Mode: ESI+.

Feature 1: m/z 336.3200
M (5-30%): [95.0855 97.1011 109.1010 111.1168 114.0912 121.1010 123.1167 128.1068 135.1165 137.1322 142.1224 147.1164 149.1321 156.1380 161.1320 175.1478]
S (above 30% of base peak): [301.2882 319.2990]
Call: Low-mass fragments fit 135.1165 C10H15+, 123.1167 C9H15+, 121.1010 C9H13+, 111.1168 C8H15+, 109.1010 C8H13+, 97.1011 C7H13+, 95.0855 C7H11+. Formula: undetermined. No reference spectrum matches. tR 2093 s.

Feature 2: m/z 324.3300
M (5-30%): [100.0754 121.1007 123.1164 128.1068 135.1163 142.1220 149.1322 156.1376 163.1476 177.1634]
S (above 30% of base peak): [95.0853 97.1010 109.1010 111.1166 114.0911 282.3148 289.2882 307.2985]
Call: Low-mass fragments fit 123.1164 C9H15+, 121.1007 C9H13+, 111.1166 C8H15+, 109.1010 C8H13+, 97.1010 C7H13+, 95.0853 C7H11+. Formula: undetermined. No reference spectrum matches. tR 2118 s.

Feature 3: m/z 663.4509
M (5-30%): [184.0726 439.2016 [C26H32O4P+] 607.3909 [C38H56O4P+]]
S (above 30% of base peak): [495.2639 [C30H40O4P+] 551.3270 [C34H48O4P+]]
Call: Likely Tris(2,4-di-tert-butylphenyl)phosphate, CC(C)(C)c1ccc(OP(=O)(Oc2ccc(C(C)(C)C)cc2C(C)(C)C)Oc2ccc(C(C)(C)C)cc2C(C)(C)C)c(C(C)(C)C)c1 (C42H63O4P, [M+H]+). Class: Organic phosphoric acids and derivatives. tR 2152 s.
Possible structures for C42H63O4P [M+H]+ (probability): Tris(2,4-di-tert-butylphenyl)phosphate, CC(C)(C)c1ccc(OP(=O)(Oc2ccc(C(C)(C)C)cc2C(C)(C)C)Oc2ccc(C(C)(C)C)cc2C(C)(C)C)c(C(C)(C)C)c1: 80%; tris(3,5-ditert-butylphenyl) phosphate, CC(C)(C)c1cc(OP(=O)(Oc2cc(C(C)(C)C)cc(C(C)(C)C)c2)Oc2cc(C(C)(C)C)cc(C(C)(C)C)c2)cc(C(C)(C)C)c1: 4%; something else: 16%

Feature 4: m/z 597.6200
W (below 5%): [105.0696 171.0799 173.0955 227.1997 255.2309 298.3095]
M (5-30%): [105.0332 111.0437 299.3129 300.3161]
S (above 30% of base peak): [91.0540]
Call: Low-mass fragments fit 91.0540 C7H7+. Commonly read as 91.0540 (benzyl or tropylium), though other structures fit. Candidate ion formulas, none certain: C39H81O3+ 0.15. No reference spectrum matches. tR 2208 s.

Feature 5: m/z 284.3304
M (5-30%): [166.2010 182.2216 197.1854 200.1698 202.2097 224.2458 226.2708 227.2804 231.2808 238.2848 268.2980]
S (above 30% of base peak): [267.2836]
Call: The ion is C19H42N+. Some main peaks are unassigned, so the spectrum may be mixed. tR 2301 s.

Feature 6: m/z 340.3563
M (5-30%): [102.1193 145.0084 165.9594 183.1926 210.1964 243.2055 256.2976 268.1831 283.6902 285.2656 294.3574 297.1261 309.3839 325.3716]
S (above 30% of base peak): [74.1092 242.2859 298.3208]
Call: Ion formula probably C22H46NO+. Some main peaks are unassigned, so the spectrum may be mixed. tR 2316 s.

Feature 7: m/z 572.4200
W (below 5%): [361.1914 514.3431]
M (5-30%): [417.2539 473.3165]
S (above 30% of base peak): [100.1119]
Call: Low-mass fragments fit 100.1119 C6H14N+. Candidate ion formulas, none certain: C35H59NO3P+ 0.08. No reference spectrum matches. tR 2336 s.

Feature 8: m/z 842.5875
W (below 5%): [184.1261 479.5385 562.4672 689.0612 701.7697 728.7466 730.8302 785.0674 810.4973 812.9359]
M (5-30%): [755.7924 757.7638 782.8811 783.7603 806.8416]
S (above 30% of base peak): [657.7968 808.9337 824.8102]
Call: Ion formula probably C46H85NO10P+. This scan alone may not settle the call. Some main peaks are unassigned, so the spectrum may be mixed. tR 2427 s.

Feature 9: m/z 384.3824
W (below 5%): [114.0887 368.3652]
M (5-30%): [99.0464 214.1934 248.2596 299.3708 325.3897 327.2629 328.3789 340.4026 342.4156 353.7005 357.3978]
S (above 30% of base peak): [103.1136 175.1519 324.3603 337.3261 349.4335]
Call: The ion is C24H50NO2+. Some main peaks are unassigned, so the spectrum may be mixed. tR 2429 s.

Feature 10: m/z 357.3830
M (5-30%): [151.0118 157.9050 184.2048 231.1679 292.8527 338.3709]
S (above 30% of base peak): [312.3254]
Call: Mass differences fit C2H7N to 312.3254. Candidate ion formulas, none certain: C22H49N2O+ 0.29. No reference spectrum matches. tR 2434 s.

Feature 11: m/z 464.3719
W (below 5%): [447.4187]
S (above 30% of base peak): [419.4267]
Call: Ion formula probably C28H50NO4+. Some main peaks are unassigned, so the spectrum may be mixed. tR 2504 s.

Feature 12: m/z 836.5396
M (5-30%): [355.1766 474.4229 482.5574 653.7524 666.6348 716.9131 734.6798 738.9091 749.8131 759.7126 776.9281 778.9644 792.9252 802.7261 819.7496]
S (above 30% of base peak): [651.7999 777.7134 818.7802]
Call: Ion formula probably C46H79NO10P+. This scan alone may not settle the call. Some main peaks are unassigned, so the spectrum may be mixed. tR 2558 s.

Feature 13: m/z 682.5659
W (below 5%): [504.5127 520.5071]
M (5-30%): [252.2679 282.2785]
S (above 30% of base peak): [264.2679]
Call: Candidate ion formulas, none certain: C44H77NO2P+ 0.19. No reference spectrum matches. tR 2575 s.

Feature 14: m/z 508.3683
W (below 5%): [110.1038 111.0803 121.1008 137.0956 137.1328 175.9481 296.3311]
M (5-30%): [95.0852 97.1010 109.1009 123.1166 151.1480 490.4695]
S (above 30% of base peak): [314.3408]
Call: Low-mass fragments fit 151.1480 C11H19+, 123.1166 C9H15+, 109.1009 C8H13+, 97.1010 C7H13+, 95.0852 C7H11+. Formula: undetermined. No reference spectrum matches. tR 2645 s.

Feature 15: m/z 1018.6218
W (below 5%): [509.1462 527.1568 694.5211 [C38H73NNaO8+]]
M (5-30%): [857.5784]
S (above 30% of base peak): [856.5733 [C44H83NNaO13+] 1018.6265 [precursor]]
Call: [M+Na]+ of C50H93NO18; a weak lead is iGb3Cer d18:1/14:0, CCCCCCCCCCCCCC=CC(O)C(COC1OC(CO)C(OC2OC(CO)C(O)C(OC3OC(CO)C(O)C(O)C3O)C2O)C(O)C1O)NC(=O)CCCCCCCCCCCCC or something close to it. This scan alone may not settle the call. tR 2663 s.
Possible structures for C50H93NO18 [M+Na]+ (probability): CCCCCCCCCCCCCC=CC(O)C(COC1OC(CO)C(OC2OC(CO)C(OC3OC(CO)C(O)C(O)C3O)C(O)C2O)C(O)C1O)NC(=O)CCCCCCCCCCCCC: 20%; iGb3Cer d18:1/14:0, CCCCCCCCCCCCCC=CC(O)C(COC1OC(CO)C(OC2OC(CO)C(O)C(OC3OC(CO)C(O)C(O)C3O)C2O)C(O)C1O)NC(=O)CCCCCCCCCCCCC: 7%; CCCCCCCCCCCCC=CC(O)C(COC1OC(CO)C(OC2OC(CO)C(OC3OC(CO)C(O)C(O)C3O)C(O)C2O)C(O)C1O)NC(=O)CCCCCCCCCCCCCC: 4%; CCCCCCCCCCCC=CC(O)C(COC1OC(CO)C(OC2OC(CO)C(OC3OC(CO)C(O)C(O)C3O)C(O)C2O)C(O)C1O)NC(=O)CCCCCCCCCCCCCCC: 3%; CCCCCCCCCCCCCCCC=CC(O)C(COC1OC(CO)C(OC2OC(CO)C(OC3OC(CO)C(O)C(O)C3O)C(O)C2O)C(O)C1O)NC(=O)CCCCCCCCCCC: 3%; something else: 63%

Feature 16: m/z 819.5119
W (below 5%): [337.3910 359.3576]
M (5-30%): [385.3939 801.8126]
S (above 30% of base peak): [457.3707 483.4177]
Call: Ion formula probably C44H77NaO10P+. Class: Glycerophospholipids. This scan alone may not settle the call. tR 2671 s.

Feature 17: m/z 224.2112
M (5-30%): [98.0962 [C6H12N+] 100.1118 [C6H14N+] 112.1116 [C7H14N+] 124.1118 [C8H14N+] 138.1274 [C9H16N+] 152.1430 [C10H18N+] 153.1376 [C9H17N2+] 164.1065 165.1382 [C10H17N2+] 181.1693 [C11H21N2+] 182.1531 206.1154 207.1844 [C13H23N2+]]
S (above 30% of base peak): [125.1068 [C7H13N2+] 164.1427 [C11H18N+] 165.0539 167.1536 [C10H19N2+] 224.2135 [precursor]]
Call: Ion formula probably C13H26N3+. This spectrum alone may not be enough to confirm it. tR 2712 s.

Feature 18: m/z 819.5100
W (below 5%): [463.2199 [C23H37NaO6P+]]
M (5-30%): [195.0022 [C3H9NaO6P+] 819.5009]
S (above 30% of base peak): [120.9657 339.2885 [C21H39O3+] 361.2722 383.2544 459.2465 [C21H41NaO7P+] 481.2308]
Call: C44H77NaO10P+; most likely C44H77O10P as [M+Na]+. No structure assigned. tR 2797 s.

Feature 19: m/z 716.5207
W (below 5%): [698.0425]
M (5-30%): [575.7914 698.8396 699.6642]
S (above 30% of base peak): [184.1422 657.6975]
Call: Ion formula probably C39H75NO8P+. Some main peaks are unassigned, so the spectrum may be mixed. tR 2836 s.

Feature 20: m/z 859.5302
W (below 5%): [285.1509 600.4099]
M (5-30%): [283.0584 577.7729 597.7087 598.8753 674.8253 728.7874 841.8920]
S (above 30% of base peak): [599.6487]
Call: Ion formula probably C50H76NaO10+. Some main peaks are unassigned, so the spectrum may be mixed. tR 2866 s.

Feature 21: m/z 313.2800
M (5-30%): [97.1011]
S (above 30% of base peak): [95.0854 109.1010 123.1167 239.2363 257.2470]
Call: Low-mass fragments fit 109.1010 C8H13+, 97.1011 C7H13+, 95.0854 C7H11+. Formula: undetermined. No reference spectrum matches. tR 2922 s.

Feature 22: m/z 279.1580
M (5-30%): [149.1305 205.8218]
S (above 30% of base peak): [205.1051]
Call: Ion formula probably C16H23O4+. This scan alone may not settle the call. Some main peaks are unassigned, so the spectrum may be mixed. tR 2960 s.

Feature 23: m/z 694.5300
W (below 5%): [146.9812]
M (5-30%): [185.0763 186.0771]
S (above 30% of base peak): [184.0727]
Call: Ion formula probably C37H75NO8P+. The selected precursor is its M+2 isotope peak. tR 2986 s.

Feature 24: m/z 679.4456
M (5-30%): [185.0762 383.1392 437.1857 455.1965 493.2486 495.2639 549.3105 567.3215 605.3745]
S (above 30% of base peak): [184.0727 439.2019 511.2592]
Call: Candidate ion formulas, none certain: C44H59N2O4+ 0.11. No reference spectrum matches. tR 3001 s.

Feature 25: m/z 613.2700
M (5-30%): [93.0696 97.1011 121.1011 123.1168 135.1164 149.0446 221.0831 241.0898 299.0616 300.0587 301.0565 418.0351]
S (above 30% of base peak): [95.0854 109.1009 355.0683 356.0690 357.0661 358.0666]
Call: Low-mass fragments fit 135.1164 C10H15+, 123.1168 C9H15+, 121.1011 C9H13+, 109.1009 C8H13+, 97.1011 C7H13+, 95.0854 C7H11+, 93.0696 C7H9+. Formula: undetermined. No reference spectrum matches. tR 3008 s.

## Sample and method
Organism or sample type: Homo sapiens
Instrument: LTQ Orbitrap Velos
Time: 12 h
Method: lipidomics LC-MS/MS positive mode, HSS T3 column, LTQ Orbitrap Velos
Material: primary human airway epithelial cells
Treatment: icMERS-CoV infection
Title: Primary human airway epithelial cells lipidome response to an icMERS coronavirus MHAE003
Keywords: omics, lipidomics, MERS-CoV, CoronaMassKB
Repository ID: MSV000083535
